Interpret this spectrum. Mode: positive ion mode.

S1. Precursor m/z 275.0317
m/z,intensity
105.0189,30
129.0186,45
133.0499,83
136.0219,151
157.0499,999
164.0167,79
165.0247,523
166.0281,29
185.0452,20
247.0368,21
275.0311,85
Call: The ion is C13H11N2OS2+. Another ion of the same compound would help confirm this. Some main peaks are unassigned, so the spectrum may be mixed. RT = 476 s

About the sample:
Organism: Homo sapiens
Instrument: Q Exactive
Time: 24 h
Material: cultured cells
Treatment: Acetate
Study: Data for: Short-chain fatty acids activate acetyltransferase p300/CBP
